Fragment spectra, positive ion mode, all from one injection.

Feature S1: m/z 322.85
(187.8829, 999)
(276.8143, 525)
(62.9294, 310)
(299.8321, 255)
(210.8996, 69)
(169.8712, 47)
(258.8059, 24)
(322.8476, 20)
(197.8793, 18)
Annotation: Likely inorganic or metal-containing ion. Estimated probability 0.80. Observed at 437 s.

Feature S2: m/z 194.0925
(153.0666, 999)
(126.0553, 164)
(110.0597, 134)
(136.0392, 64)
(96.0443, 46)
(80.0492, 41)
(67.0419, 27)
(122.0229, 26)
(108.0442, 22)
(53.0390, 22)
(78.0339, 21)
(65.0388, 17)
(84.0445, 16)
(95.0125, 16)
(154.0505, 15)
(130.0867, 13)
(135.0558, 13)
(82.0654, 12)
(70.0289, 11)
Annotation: Small ions: 126.0553 C6H8NO2+, 110.0597 C6H8NO+. Observed at 437 s.

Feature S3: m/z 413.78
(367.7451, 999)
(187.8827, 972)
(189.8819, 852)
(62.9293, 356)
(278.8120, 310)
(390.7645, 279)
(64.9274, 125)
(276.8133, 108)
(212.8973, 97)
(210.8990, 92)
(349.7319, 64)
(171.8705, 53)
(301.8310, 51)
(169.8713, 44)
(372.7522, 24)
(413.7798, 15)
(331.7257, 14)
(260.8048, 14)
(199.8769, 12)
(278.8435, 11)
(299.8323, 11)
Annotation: Likely inorganic or metal-containing ion. Estimated probability 0.80. Observed at 437 s.

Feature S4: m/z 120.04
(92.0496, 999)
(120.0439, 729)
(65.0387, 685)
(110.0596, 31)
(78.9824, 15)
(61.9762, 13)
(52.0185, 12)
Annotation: Unassigned. Observed at 438 s.

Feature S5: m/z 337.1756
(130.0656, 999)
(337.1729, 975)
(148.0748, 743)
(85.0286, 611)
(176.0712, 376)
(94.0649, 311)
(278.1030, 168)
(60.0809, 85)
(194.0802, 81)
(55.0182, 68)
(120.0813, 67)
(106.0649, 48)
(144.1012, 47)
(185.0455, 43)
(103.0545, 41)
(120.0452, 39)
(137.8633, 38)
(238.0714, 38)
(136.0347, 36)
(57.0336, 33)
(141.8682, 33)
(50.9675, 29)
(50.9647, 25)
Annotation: Small ions: 130.0656 C9H8N+, 120.0813 C8H10N+, 94.0649 C6H8N+, 85.0286 C4H5O2+, 60.0809 C3H10N+, 55.0182 C3H3O+. Possible markers: 130.0656 (indole methylene), 85.0286 (the acylcarnitine marker). Observed at 438 s.

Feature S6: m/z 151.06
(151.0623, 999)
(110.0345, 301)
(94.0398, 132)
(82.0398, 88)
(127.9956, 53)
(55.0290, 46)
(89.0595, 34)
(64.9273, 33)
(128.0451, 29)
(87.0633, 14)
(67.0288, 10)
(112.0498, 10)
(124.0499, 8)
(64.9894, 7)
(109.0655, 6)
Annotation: Small ions: 110.0345 C4H4N3O+, 94.0398 C4H4N3+, 89.0595 C4H9O2+, 82.0398 C3H4N3+, 55.0290 C2H3N2+. Observed at 438 s.

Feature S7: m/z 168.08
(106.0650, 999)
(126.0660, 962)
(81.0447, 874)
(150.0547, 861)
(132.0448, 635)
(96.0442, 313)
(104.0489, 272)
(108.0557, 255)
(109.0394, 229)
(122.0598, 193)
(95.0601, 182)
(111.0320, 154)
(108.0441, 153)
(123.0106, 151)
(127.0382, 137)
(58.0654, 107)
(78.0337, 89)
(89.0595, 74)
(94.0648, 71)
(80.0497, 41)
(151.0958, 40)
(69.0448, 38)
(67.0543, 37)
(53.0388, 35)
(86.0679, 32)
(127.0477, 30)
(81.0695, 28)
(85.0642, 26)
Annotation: Small ions: 106.0650 C7H8N+, 94.0648 C6H8N+, 89.0595 C4H9O2+, 78.0337 C5H4N+, 58.0654 C3H8N+. Observed at 438 s.

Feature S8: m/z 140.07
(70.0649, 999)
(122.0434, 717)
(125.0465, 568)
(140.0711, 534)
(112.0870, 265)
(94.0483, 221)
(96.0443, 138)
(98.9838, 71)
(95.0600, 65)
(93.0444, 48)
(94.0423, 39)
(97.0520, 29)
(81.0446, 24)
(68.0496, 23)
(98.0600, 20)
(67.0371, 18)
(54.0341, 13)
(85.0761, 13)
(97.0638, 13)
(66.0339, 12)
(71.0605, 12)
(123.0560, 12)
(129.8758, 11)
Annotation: Small ions: 96.0443 C5H6NO+, 95.0600 C5H7N2+, 70.0649 C4H8N+. Possible markers: 70.0649 (proline immonium). Observed at 438 s.

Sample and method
Source: Homo sapiens
Instrument: Q Exactive
Material: urine
Smoking: NonSmoker
Clinical group: resistant hypertension patients
Method: pHILIC, Q Exactive, positive mode MS/MS
Extract: chloroform/methanol/water (1:3:1)
Title: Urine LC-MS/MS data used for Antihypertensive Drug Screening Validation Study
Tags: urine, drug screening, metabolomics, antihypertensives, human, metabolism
